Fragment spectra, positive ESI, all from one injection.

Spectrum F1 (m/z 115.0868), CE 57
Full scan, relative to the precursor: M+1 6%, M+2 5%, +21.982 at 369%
**main peaks** 70.066 [C4H8N+ (loss of CH3NO)]
**other peaks** 115.087 [precursor]
Call: Composition C5H11N2O+; not identified further. Class: Carboxylic acids and derivatives. A better scan would help confirm this. Retention time: 2.2 min.
Possible structures (probability): 3-aminopiperidin-2-one, NC1CCCNC1=O as [M+H]+: 31% | Ornithine, NCCCC(N)C(=O)O as [M+H-H2O]+: 25% | prolinamide, NC(=O)C1CCCN1 as [M+H]+: 6% | other: 38%

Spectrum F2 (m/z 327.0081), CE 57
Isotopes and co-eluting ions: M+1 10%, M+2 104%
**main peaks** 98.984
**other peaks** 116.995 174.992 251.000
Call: Ion formula probably C9H19Cl3O4P+. Class: Organic phosphoric acids and derivatives. Retention time: 2.2 min.
Possible structures for C9H18Cl3O4P [M+H]+ (probability): Tris(1-chloro-2-propyl)phosphate, CC(CCl)OP(=O)(OC(C)CCl)OC(C)CCl: 30% | Tris(2-chloropropyl) phosphate, CC(Cl)COP(=O)(OCC(C)Cl)OCC(C)Cl: 4% | other: 66%

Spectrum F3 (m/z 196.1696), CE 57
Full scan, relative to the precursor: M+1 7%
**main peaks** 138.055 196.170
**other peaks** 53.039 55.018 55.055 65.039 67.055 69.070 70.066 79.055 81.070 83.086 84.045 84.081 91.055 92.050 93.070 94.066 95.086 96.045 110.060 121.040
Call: Ion formula probably C12H22NO+. Retention time: 2.5 min.

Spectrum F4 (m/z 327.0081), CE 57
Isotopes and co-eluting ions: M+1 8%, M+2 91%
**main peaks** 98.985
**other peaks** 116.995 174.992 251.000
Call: Ion formula probably C9H19Cl3O4P+. Retention time: 2.4 min.

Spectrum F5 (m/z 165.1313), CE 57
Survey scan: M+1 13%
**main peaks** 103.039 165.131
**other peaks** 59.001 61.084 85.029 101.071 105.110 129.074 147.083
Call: Precursor loses C2H4O2 to 105.110. No confident formula. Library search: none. Retention time: 2.6 min.

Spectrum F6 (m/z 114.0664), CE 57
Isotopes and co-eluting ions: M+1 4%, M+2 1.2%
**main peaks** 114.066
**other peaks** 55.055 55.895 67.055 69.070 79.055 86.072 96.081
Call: Tentatively Creatinine, CN1CC(=O)NC1=N or a related isomer (C4H7N3O, [M+H]+). Retention time: 2.3 min.

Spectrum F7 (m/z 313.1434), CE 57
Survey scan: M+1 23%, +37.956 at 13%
**main peaks** 91.055 [C7H7+] 149.024 [C8H5O3+]
**other peaks** 65.039 [C5H5+]
Call: [M+H]+ of C19H20O4; probably Benzyl butyl phthalate, CCCCOC(=O)c1ccccc1C(=O)OCc1ccccc1 or a near isomer. Class: Benzene and substituted derivatives. Retention time: 2.4 min.
Possible structures for C19H20O4 [M+H]+ (probability): Benzyl butyl phthalate, CCCCOC(=O)c1ccccc1C(=O)OCc1ccccc1: 85% | other: 15%

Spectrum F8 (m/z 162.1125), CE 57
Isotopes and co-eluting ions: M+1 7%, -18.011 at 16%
**main peaks** 60.081 [C3H10N+] 103.039 [C4H7O3+ (loss of C3H9N)] 162.113 [precursor]
**other peaks** 56.050 [C3H6N+] 57.034 [C3H5O+] 58.066 [C3H8N+] 59.074 60.045 [C2H6NO+] 69.034 [C4H5O+ (loss of C3H11NO2)] 71.050 [C4H7O+ (loss of C3H9NO2)] 72.045 [C3H6NO+ (loss of C4H10O2)] 84.045 [C4H6NO+ (loss of C3H10O2)] 85.029 [C4H5O2+ (loss of C3H11NO)] 85.065 [C5H9O+ (loss of C2H7NO2)] 98.060 [C5H8NO+ (loss of C2H8O2)] 101.024 102.092 [C5H12NO+ (loss of C2H4O2)] 114.055 [C5H8NO2+ (loss of C2H8O)] 116.107 [C6H14NO+ (loss of CH2O2)] 126.055 132.066 [C5H10NO3+ (loss of C2H6)] 144.065
Call: Composition C7H16NO3+; not identified further. Class: Organonitrogen compounds. A better scan would help confirm this. Retention time: 2.7 min.

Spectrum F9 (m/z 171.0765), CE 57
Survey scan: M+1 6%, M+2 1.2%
**main peaks** 95.061 [C5H7N2+ (loss of C2H4O3)] 96.069 125.071 [C6H9N2O+ (loss of CH2O2)] 171.076 [precursor]
**other peaks** 54.034 68.050 [C4H6N+] 72.045 81.045 [C4H5N2+ (loss of C3H6O3)] 89.071 97.076 [C5H9N2+ (loss of C2H2O3)]
Call: [M+H]+ of C7H10N2O3; best candidate, uncertain: 1-methyl-5-imidazolelactic acid, Cn1cncc1CC(O)C(=O)O. Class: Azoles. Retention time: 2.6 min.
Possible structures for C7H10N2O3 [M+H]+ (probability): 1-methyl-5-imidazolelactic acid, Cn1cncc1CC(O)C(=O)O: 64% | 2-hydroxy-3-(1-methylimidazol-4-yl)propanoic acid, Cn1cnc(CC(O)C(=O)O)c1: 7% | other: 29%

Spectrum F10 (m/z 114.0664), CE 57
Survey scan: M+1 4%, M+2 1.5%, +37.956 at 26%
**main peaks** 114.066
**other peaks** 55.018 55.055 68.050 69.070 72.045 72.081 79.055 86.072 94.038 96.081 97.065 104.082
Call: [M+H]+ of C4H7N3O; best candidate, uncertain: Creatinine, CN1CC(=O)NC1=N. Retention time: 2.4 min.

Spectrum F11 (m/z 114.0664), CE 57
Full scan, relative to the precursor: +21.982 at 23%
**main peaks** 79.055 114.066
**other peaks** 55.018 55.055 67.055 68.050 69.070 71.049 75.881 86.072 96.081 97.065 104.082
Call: Composition C4H8N3O+; not identified further. A better scan would help confirm this. Retention time: 2.6 min.

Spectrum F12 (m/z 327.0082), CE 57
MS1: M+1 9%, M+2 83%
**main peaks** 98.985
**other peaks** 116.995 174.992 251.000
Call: Ion formula probably C9H19Cl3O4P+. Retention time: 2.6 min.

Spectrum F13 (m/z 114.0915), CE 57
**main peaks** 114.092 [precursor]
**other peaks** 55.055 [C4H7+ (loss of C2H5NO)] 68.050 [C4H6N+ (loss of C2H6O)] 69.034 [C4H5O+ (loss of C2H7N)] 69.070 [C5H9+ (loss of CH3NO)] 70.066 [C4H8N+ (loss of C2H4O)] 70.949 71.049 [C4H7O+ (loss of C2H5N)] 72.045 [C3H6NO+ (loss of C3H6)] 79.055 [C6H7+ (loss of H2O + NH3)] 86.072 86.097 [C5H12N+ (loss of CO)] 96.081 [C6H10N+ (loss of H2O)] 97.065 [C6H9O+ (loss of NH3)] 104.082
Call: Composition C6H12NO+; not identified further. The spectrum may be mixed. Retention time: 2.4 min.

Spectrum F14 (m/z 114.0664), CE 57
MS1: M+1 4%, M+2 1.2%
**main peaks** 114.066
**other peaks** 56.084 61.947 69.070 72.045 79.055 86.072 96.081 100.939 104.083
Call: Tentatively Creatinine, CN1CC(=O)NC1=N or a related isomer (C4H7N3O, [M+H]+). Retention time: 2.2 min.

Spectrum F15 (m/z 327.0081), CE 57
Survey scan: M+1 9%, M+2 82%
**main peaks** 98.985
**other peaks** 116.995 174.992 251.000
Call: Ion formula probably C9H19Cl3O4P+. Retention time: 2.4 min.

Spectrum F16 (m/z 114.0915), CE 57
**main peaks** 86.072 114.091 [precursor]
**other peaks** 55.018 [C3H3O+ (loss of C3H9N)] 68.050 [C4H6N+ (loss of C2H6O)] 69.070 [C5H9+ (loss of CH3NO)] 70.065 [C4H8N+ (loss of C2H4O)] 72.045 [C3H6NO+ (loss of C3H6)] 72.937 79.055 [C6H7+ (loss of H2O + NH3)] 86.097 [C5H12N+ (loss of CO)] 96.081 [C6H10N+ (loss of H2O)] 104.082
Call: [M+H]+ of C6H11NO; best candidate, uncertain: Caprolactam, OC1=NCCCCC1. The spectrum may be mixed. Retention time: 2.3 min.
Possible structures (probability): Caprolactam, OC1=NCCCCC1 as [M+H]+: 65% | Aminocaproic acid, NCCCCCC(=O)O as [M+H-H2O]+: 4% | other: 31%

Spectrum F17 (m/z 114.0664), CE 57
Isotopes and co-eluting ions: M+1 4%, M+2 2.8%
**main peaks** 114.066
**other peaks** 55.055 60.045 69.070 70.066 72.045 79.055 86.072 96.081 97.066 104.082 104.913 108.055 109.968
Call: [M+H]+ of C4H7N3O; best candidate, uncertain: Creatinine, CN1CC(=O)NC1=N. Retention time: 2.4 min.

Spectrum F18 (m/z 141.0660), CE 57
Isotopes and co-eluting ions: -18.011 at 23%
**main peaks** 81.045 [C4H5N2+ (loss of C2H4O2)] 95.061 [C5H7N2+ (loss of CH2O2)] 123.055 [C6H7N2O+ (loss of H2O)] 141.064
**other peaks** 54.034 [C3H4N+ (loss of C3H5NO2)] 66.042 68.050 [C4H6N+ (loss of C2H3NO2)] 95.069 99.055 111.064
Call: [M+H]+ of C6H8N2O2; best candidate, uncertain: imidazole propionate, O=C(O)CCc1c[nH]cn1. Class: Azoles. Retention time: 2.5 min.
Possible structures for C6H8N2O2 [M+H]+ (probability): imidazole propionate, O=C(O)CCc1c[nH]cn1: 53% | 2-(1,2-dihydropyrazin-2-yl)acetic acid, O=C(O)CC1C=NC=CN1: 5% | other: 42%

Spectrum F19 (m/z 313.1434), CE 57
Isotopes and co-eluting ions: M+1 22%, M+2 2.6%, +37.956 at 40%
**main peaks** 91.055 [C7H7+]
**other peaks** 65.039 [C5H5+] 149.023 [C8H5O3+] 313.142 [precursor]
Call: [M+H]+ of C19H20O4; probably Benzyl butyl phthalate, CCCCOC(=O)c1ccccc1C(=O)OCc1ccccc1 or a near isomer. Class: Benzene and substituted derivatives. Retention time: 2.3 min.
Possible structures for C19H20O4 [M+H]+ (probability): Benzyl butyl phthalate, CCCCOC(=O)c1ccccc1C(=O)OCc1ccccc1: 85% | other: 15%

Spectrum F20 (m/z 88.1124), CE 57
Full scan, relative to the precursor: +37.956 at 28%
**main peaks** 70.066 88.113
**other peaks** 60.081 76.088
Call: Ion formula probably C5H14N+. Retention time: 2.4 min.

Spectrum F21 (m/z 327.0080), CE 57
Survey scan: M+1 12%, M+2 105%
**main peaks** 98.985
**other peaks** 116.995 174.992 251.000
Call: Ion formula probably C9H19Cl3O4P+. Retention time: 2.7 min.

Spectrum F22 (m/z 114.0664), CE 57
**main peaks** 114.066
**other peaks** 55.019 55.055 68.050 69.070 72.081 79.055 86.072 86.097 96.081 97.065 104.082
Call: Composition C4H8N3O+; not identified further. A better scan would help confirm this. Retention time: 2.5 min.

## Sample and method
MS platform: Thermo Q Exactive HF hybrid Orbitrap
Medium: Brain Heart Infusion
Material: bacterial growth medium
Run type: medium control
Run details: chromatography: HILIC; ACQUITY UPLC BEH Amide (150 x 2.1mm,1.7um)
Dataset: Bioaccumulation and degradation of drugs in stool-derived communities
